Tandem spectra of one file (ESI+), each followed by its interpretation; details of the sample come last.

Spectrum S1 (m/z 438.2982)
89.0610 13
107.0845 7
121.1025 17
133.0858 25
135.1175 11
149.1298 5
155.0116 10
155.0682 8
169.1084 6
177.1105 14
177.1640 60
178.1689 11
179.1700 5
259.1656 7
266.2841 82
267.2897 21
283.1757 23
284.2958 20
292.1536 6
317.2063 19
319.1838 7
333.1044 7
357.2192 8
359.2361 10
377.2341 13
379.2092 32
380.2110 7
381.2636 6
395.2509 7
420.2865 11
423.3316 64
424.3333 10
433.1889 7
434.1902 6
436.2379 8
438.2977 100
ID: Ion formula C21H45NO6P+; adduct and structure open. This scan alone may not settle the call. RT 5.9 min.

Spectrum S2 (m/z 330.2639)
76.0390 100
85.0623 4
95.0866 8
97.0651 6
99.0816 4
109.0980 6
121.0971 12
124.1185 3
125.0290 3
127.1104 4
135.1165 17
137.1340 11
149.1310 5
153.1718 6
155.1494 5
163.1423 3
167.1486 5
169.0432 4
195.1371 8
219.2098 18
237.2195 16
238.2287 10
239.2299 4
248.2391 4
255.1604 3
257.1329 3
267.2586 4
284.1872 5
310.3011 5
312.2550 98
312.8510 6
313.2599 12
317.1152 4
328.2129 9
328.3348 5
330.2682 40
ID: Ion formula C18H36NO4+; adduct and structure open. This scan alone may not settle the call. RT 6.0 min.

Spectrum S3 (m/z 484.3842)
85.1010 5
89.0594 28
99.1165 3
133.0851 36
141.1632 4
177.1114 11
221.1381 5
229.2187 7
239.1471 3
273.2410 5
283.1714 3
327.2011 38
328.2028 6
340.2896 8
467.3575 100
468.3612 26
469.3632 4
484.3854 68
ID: [M+NH4]+ of C24H50O8; a weak lead is CCCCCCCCCCOCCOCCOCCOCCOCCOCCOCCO or something close to it. Confidence 0.59. RT 5.9 min.
Peaks: 85.1010: C6H13+; 89.0594: C4H9O2+; 133.0851: C6H13O3+; 141.1632: C10H21+; 177.1114: C8H17O4+; 221.1381: C10H21O5+; 327.2011: C14H31O8+; 467.3575: C24H51O8+; 484.3854: precursor
Ranked candidates for C24H50O8 [M+NH4]+: CCCCCCCCCCOCCOCCOCCOCCOCCOCCOCCO (0.59); CC(C)CCCCCCCOCCOCCOCCOCCOCCOCCOCCO (0.06); not listed (0.35)

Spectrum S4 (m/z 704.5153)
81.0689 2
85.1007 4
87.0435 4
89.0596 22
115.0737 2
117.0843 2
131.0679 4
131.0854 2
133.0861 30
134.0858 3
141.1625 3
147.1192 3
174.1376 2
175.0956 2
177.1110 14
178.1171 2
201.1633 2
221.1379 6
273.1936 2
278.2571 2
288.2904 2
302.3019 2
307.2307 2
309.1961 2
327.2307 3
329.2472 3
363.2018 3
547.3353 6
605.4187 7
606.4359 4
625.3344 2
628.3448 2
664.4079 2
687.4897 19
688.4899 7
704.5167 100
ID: C34H74NO13+; most likely C34H70O13 as [M+NH4]+. No structure assigned. Confidence 0.75. RT 5.8 min.
Peaks: 81.0689: C6H9+; 85.1007: C6H13+; 87.0435: C4H7O2+; 89.0596: C4H9O2+; 131.0854: C10H11+; 133.0861: C6H13O3+; 141.1625: C10H21+; 175.0956: C8H15O4+; 177.1110: C8H17O4+; 201.1633: C15H21+; 221.1379: C10H21O5+; 327.2307: C22H31O2+; 329.2472: C22H33O2+; 363.2018: C17H31O8+; 687.4897: C34H71O13+; 704.5167: precursor
Ranked candidates for C34H70O13 [M+NH4]+: CCCCCCCCCCOCCOCCOCCOCCOCCOCCOCCOCCOCCOCCOCCOCCO (0.14); not listed (0.86)

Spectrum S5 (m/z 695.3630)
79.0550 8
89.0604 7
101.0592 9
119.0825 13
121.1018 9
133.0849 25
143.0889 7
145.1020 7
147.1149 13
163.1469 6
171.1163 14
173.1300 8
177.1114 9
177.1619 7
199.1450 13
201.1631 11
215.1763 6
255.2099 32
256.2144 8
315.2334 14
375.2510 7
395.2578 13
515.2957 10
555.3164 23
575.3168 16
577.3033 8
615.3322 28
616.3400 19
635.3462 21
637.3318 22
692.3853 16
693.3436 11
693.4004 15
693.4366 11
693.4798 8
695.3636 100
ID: Ion formula probably C36H55O13+. This scan alone may not settle the call. RT 6.0 min.

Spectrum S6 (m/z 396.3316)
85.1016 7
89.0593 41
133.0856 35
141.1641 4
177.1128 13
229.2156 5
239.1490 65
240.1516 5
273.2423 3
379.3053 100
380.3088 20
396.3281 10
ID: [M+NH4]+ of C20H42O6; a weak lead is 2-[2-[2-[2-(2-decoxyethoxy)ethoxy]ethoxy]ethoxy]ethanol, CCCCCCCCCCOCCOCCOCCOCCOCCO or something close to it. Confidence 0.51. RT 5.9 min.
Peaks: 85.1016: C6H13+; 89.0593: C4H9O2+; 133.0856: C6H13O3+; 239.1490: C10H23O6+; 379.3053: C20H43O6+; 396.3281: precursor
Ranked candidates for C20H42O6 [M+NH4]+: 2-[2-[2-[2-(2-decoxyethoxy)ethoxy]ethoxy]ethoxy]ethanol, CCCCCCCCCCOCCOCCOCCOCCOCCO (0.35); CC(C)CCCCCCCOCCOCCOCCOCCOCCO (0.11); CCCCCCC(C)CCOCCOCCOCCOCCOCCO (0.05); CCCCC(C)CCCCOCCOCCOCCOCCOCCO (0.05); CCCCCCCC(C)COCCOCCOCCOCCOCCO (0.05); not listed (0.39)

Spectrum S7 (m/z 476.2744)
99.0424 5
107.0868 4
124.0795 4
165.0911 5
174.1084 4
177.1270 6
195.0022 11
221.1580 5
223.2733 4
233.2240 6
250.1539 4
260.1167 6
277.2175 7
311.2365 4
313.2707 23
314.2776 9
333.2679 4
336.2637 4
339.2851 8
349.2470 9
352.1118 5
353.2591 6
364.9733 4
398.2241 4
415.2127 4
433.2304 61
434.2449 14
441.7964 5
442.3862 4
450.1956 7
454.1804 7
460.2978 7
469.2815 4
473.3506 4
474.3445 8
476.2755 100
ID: A weak lead: LPE 16:0, C21H44NO7P, [M+Na]+. RT 5.8 min.

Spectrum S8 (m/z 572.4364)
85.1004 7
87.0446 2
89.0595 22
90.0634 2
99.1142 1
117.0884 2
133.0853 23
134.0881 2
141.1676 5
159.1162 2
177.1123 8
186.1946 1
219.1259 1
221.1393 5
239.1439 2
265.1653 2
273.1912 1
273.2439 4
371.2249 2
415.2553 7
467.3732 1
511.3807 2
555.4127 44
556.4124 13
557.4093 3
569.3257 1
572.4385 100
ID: Ion formula C28H62NO10+; adduct and structure open. This scan alone may not settle the call. RT 5.9 min.

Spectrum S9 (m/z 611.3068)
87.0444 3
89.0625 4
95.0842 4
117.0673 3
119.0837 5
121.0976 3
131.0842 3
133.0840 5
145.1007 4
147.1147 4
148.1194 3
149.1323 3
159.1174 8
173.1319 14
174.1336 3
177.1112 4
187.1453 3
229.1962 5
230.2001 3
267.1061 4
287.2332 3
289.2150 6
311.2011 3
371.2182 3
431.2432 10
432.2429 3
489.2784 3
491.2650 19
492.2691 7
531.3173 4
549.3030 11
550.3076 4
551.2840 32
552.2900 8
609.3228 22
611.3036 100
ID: Losses from the precursor: C2H4O2 to 551.2840, C6H12O6 to 431.2432. By mass alone: 173.1319 C13H17+, 149.1323 C11H17+, 145.1007 C11H13+, 87.0444 C4H7O2+. RT 6.0 min.

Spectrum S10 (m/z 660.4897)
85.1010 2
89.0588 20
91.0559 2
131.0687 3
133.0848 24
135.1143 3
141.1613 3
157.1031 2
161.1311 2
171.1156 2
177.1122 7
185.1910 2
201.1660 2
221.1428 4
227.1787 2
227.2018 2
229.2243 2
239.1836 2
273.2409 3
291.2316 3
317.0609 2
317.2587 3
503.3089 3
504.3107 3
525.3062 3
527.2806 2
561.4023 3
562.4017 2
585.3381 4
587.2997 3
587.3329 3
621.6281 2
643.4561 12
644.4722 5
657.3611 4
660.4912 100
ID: Ion formula probably C32H70NO12+. RT 5.8 min.

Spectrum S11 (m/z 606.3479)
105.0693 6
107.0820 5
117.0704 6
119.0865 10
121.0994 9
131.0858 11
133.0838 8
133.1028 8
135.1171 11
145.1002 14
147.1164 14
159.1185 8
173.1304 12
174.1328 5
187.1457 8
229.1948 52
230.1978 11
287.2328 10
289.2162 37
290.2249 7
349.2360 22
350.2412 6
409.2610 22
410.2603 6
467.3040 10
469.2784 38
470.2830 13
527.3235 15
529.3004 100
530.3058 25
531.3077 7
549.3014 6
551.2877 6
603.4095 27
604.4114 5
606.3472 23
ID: Ion formula probably C29H52NO12+. This scan alone may not settle the call. Confidence 0.80. RT 6.0 min.
Peaks: 105.0693: C8H9+; 117.0704: C9H9+; 131.0858: C10H11+; 135.1171: C10H15+; 145.1002: C11H13+; 147.1164: C11H15+; 229.1948: C17H25+; 289.2162: C19H29O2+; 349.2360: C21H33O4+; 409.2610: C26H35NO3+•; 469.2784: C25H41O8+; 529.3004: C27H45O10+; 606.3472: precursor

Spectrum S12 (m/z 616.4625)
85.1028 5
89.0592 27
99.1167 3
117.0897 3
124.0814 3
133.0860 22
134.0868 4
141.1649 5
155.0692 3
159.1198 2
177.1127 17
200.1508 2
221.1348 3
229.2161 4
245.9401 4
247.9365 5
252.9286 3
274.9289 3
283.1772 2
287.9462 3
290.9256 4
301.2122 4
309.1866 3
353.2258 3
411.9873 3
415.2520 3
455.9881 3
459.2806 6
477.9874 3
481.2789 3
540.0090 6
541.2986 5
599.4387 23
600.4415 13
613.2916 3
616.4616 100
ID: Ion formula probably C30H66NO11+. This scan alone may not settle the call. RT 5.9 min.

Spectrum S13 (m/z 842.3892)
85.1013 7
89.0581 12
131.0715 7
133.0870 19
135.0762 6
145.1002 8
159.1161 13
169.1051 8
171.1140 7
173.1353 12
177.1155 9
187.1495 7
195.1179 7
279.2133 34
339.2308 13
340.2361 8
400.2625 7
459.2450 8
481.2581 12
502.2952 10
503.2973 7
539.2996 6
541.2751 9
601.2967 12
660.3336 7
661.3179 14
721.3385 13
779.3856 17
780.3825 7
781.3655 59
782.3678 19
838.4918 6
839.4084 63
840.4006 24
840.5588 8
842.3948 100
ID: Ion formula probably C41H54N8NaO10+. The selected precursor is its M+1 isotope peak. Confidence 0.63. RT 6.0 min.

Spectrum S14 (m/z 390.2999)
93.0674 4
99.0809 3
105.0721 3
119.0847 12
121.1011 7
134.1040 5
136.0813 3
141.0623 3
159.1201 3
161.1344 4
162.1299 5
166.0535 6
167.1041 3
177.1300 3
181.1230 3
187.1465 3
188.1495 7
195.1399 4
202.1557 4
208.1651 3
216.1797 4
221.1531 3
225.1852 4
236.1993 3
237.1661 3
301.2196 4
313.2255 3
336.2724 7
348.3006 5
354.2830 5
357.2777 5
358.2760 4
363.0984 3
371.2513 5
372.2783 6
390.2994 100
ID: Ion formula C24H40NO3+; adduct and structure open. RT 6.0 min.

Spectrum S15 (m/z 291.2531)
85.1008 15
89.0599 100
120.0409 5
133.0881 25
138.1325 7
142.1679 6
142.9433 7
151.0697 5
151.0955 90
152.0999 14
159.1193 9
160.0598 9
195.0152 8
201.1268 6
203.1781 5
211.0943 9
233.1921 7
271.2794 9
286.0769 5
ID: C16H35O4+; most likely C16H34O4 as [M+H]+. No structure assigned. This scan alone may not settle the call. Confidence 0.91. RT 5.8 min.
Peaks: 85.1008: C6H13+; 151.0955: C6H15O4+; 203.1781: C15H23+
Ranked candidates for C16H34O4 [M+H]+: 2-[2-(2-decoxyethoxy)ethoxy]ethanol, CCCCCCCCCCOCCOCCOCCO (0.44); 2-[2-(2-decan-2-yloxyethoxy)ethoxy]ethanol, CCCCCCCCC(C)OCCOCCOCCO (0.13); 2-[2-(2-decan-3-yloxyethoxy)ethoxy]ethanol, CCCCCCCC(CC)OCCOCCOCCO (0.04); not listed (0.39)

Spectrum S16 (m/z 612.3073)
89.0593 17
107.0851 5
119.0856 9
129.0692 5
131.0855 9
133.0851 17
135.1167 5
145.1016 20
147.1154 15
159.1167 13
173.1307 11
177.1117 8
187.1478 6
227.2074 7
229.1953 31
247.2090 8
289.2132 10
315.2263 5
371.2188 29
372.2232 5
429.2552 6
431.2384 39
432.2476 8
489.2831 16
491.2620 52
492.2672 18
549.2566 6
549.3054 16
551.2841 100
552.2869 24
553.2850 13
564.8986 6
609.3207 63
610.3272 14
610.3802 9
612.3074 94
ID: Ion formula probably C29H48NaO12+. The selected precursor is its M+1 isotope peak. Confidence 0.88. RT 6.0 min.

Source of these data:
Organism or sample type: Homo sapiens
MS platform: maXis
Study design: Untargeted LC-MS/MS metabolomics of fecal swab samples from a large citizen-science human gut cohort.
Material: feces
Extract: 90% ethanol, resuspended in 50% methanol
Project: AmericanGut3K dataset
